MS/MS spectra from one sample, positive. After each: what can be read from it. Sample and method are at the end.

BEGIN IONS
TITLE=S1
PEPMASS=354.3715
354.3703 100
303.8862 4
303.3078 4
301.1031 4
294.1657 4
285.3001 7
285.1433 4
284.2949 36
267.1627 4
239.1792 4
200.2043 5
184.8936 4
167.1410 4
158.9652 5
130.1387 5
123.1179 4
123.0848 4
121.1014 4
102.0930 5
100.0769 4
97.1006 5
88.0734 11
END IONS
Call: Likely formula C23H47NO ([M+H]+, ion C23H48NO+). Eluted at 9.9 min.

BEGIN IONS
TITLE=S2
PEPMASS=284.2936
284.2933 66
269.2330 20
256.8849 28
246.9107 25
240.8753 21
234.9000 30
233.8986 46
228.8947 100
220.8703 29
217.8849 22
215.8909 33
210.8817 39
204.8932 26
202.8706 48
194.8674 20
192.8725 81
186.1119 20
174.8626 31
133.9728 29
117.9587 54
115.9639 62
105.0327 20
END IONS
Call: Ion formula probably C18H38NO+. This scan alone may not settle the call. Some main peaks are unassigned, so the spectrum may be mixed. Eluted at 8.9 min.

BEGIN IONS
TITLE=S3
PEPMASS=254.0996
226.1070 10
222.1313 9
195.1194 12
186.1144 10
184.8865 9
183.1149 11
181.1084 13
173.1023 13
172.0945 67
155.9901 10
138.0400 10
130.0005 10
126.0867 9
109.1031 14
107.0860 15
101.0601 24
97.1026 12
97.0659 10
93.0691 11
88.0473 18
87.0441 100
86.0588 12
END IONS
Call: Ion formula probably C10H17NNaO5+. Eluted at 8.7 min.
Peaks:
m/z 226.1070 C9H17NNaO4+ (loss of CO)
m/z 186.1144 C9H16NO3+ (loss of CHNaO2)
m/z 172.0945 C6H15NNaO3+ (loss of C4H2O2)
m/z 155.9901 C3H3NNaO5+ (loss of C7H14)
m/z 138.0400 C3H8NO5+
m/z 109.1031 C8H13+
m/z 107.0860 C8H11+
m/z 101.0601 C5H9O2+
m/z 97.1026 C7H13+
m/z 97.0659 C6H9O+
m/z 87.0441 C4H7O2+
m/z 86.0588 C4H8NO+
Chance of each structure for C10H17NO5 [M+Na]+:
2-[acetyl(2-acetyloxyethyl)amino]ethyl acetate, CC(=O)OCCN(CCOC(C)=O)C(C)=O: 38%
something else: 62%

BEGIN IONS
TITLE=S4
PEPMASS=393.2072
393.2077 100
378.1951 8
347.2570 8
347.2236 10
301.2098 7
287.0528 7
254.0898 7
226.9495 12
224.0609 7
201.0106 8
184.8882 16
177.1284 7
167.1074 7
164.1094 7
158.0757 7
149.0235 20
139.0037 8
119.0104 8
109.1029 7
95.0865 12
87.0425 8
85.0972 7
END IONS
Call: Low-mass fragments fit 109.1029 C8H13+, 95.0865 C7H11+, 87.0425 C4H7O2+. Eluted at 9.9 min.

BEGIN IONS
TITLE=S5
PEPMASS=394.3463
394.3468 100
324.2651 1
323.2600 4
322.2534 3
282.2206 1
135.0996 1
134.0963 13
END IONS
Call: [M+H]+ of C28H43N, probably DODPA, CC(C)(C)CC(C)(C)c1ccc(Nc2ccc(C(C)(C)CC(C)(C)C)cc2)cc1. Class: Benzene and substituted derivatives. Eluted at 10.1 min.
Peaks:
m/z 394.3468 C28H44N+ precursor
m/z 322.2534 C23H32N+ (*C(C)(C)c1ccc(Nc2ccc(C(C)(C)CC(C)(C)C)cc2)cc1)
m/z 282.2206 C20H28N+ (*c1ccc(Nc2ccc(C(C)(C)CC(C)(C)C)cc2)cc1)
m/z 134.0963 C9H12N+
Chance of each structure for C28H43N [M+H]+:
DODPA, CC(C)(C)CC(C)(C)c1ccc(Nc2ccc(C(C)(C)CC(C)(C)C)cc2)cc1: 71%
CCCCCC(C)(C)c1ccc(Nc2ccc(C(C)(C)CCCCC)cc2)cc1: 12%
CCC(C)(C)C(C)(C)c1ccc(Nc2ccc(C(C)(C)C(C)(C)CC)cc2)cc1: 4%
something else: 13%

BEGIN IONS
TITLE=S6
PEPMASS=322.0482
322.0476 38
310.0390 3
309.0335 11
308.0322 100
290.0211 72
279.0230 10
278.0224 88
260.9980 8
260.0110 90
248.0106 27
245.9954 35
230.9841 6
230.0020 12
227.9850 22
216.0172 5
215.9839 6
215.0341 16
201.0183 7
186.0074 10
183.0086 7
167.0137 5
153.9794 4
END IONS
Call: Formula candidates: C13H12N3O5S+ 0.46. Mass differences fit CH4O to 290.0211. Eluted at 8.8 min.

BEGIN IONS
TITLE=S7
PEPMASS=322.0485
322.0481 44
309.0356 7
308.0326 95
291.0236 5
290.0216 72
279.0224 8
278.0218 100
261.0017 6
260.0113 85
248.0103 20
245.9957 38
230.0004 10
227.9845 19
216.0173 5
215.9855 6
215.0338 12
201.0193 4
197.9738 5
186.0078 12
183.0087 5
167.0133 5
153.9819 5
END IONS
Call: Formula candidates: C13H12N3O5S+ 0.60. If right, neutral C13H11N3O5S, [M+H]+. Under C13H12N3O5S+: fragment formulas: 308.0326 C12H10N3O5S+, 290.0216 C12H8N3O4S+, 278.0218 C11H8N3O4S+, 260.0113 C11H6N3O3S+, 248.0103 C10H6N3O3S+, 215.0338 C12H7O4+, 153.9819 C2H4NO5S+. Mass differences fit CH4O to 290.0216. Eluted at 10.4 min.

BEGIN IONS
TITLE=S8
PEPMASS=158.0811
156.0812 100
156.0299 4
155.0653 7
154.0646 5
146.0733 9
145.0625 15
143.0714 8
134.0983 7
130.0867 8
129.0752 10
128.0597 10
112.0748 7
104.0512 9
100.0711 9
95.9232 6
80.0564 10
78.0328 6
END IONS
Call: Ion formula probably C7H12NO3+. This scan alone may not settle the call. Some main peaks are unassigned, so the spectrum may be mixed. Eluted at 10.6 min.

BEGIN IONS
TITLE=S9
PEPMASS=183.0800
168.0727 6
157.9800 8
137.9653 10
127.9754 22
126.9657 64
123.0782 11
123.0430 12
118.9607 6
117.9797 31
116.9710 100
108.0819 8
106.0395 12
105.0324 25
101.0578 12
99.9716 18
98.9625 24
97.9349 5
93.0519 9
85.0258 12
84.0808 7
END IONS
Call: Mass differences fit C6H6 to 105.0324. Low-mass fragments fit 108.0819 C7H10N+. Eluted at 8.8 min.

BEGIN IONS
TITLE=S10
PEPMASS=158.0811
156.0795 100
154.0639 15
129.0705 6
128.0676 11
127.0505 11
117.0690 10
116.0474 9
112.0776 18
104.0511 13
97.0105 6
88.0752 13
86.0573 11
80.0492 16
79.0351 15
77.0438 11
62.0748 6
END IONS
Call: Ion formula probably C7H12NO3+. Some main peaks are unassigned, so the spectrum may be mixed. Eluted at 9.7 min.

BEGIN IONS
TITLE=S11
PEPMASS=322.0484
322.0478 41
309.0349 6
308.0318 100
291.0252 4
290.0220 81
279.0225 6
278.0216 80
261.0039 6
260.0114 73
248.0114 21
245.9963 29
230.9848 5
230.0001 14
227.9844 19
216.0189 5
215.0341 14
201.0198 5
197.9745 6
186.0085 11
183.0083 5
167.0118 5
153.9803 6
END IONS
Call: Formula candidates: C13H12N3O5S+ 0.59. If right, neutral C13H11N3O5S, [M+H]+. Under C13H12N3O5S+: main product ions: 308.0318 C12H10N3O5S+, 290.0220 C12H8N3O4S+, 278.0216 C11H8N3O4S+, 260.0114 C11H6N3O3S+, 248.0114 C10H6N3O3S+, 215.0341 C12H7O4+, 153.9803 C2H4NO5S+. Mass differences fit CH4O to 290.0220. Eluted at 9.3 min.

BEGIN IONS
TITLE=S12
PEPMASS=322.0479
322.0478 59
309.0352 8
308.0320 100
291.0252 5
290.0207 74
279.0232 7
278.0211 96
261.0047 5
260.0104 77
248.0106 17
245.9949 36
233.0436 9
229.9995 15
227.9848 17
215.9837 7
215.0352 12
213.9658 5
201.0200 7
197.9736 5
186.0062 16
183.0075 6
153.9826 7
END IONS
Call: Formula candidates: C13H12N3O5S+ 0.39; C15H13ClNO5+ 0.09. Mass differences fit CH4O to 290.0207. Eluted at 8.3 min.

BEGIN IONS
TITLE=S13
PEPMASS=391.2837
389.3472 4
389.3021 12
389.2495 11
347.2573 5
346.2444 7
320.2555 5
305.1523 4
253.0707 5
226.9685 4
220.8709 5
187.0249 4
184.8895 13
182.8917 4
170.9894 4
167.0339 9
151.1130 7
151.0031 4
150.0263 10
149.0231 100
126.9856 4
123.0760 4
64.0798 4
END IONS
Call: [M+H]+ of C24H38O4; a weak lead is Dioctyl Phthalate, CCCCCCCCOC(=O)c1ccccc1C(=O)OCCCCCCCC or something close to it. Class: Benzene and substituted derivatives. Eluted at 9.5 min.
Peaks:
m/z 347.2573 C22H35O3+ (loss of C2H4O)
m/z 167.0339 C8H7O4+
m/z 151.1130 C10H15O+
m/z 149.0231 C8H5O3+
Chance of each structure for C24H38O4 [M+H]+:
2-(8-butyldodecoxycarbonyl)benzoic acid, CCCCC(CCCC)CCCCCCCOC(=O)c1ccccc1C(=O)O: 9%
2-hexadecoxycarbonylbenzoic acid, CCCCCCCCCCCCCCCCOC(=O)c1ccccc1C(=O)O: 5%
Dioctyl Phthalate, CCCCCCCCOC(=O)c1ccccc1C(=O)OCCCCCCCC: 4%
something else: 82%

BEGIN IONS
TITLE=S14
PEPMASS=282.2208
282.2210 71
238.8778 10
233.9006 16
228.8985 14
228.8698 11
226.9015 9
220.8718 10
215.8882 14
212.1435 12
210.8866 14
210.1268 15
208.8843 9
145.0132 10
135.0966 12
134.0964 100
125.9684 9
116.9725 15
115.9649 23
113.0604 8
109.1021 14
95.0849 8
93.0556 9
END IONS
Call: [M+H]+ of C20H27N; a weak lead is DBDPA, CC(C)(C)c1ccc(Nc2ccc(C(C)(C)C)cc2)cc1 or something close to it. This scan alone may not settle the call. Eluted at 8.6 min.
Peaks:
m/z 282.2210 C20H28N+ precursor
m/z 212.1435 C15H18N+ (loss of C5H10)
m/z 210.1268 C15H16N+ (loss of C5H12)
m/z 134.0964 C9H12N+
m/z 109.1021 C8H13+
m/z 95.0849 C7H11+
Chance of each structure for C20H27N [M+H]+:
DBDPA, CC(C)(C)c1ccc(Nc2ccc(C(C)(C)C)cc2)cc1: 42%
N-phenyl-4-(2,4,4-trimethylpentan-2-yl)aniline, CC(C)(C)CC(C)(C)c1ccc(Nc2ccccc2)cc1: 10%
something else: 48%

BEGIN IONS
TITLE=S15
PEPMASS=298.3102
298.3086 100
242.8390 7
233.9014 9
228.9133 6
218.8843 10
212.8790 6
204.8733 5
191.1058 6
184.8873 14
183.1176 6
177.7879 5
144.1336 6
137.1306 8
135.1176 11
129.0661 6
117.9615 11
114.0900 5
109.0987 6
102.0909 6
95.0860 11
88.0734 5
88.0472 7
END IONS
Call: Ion formula probably C19H40NO+. Eluted at 9.1 min.

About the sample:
Source given for the study: environmental samples
Instrument: maXis
Preparation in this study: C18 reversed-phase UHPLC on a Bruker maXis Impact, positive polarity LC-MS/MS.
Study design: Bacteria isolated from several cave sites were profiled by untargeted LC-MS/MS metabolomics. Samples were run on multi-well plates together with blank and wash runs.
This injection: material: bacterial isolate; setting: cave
Dataset: Cave Bacteria Metabolic Profiling
Tags: Cave Bacteria
Accession: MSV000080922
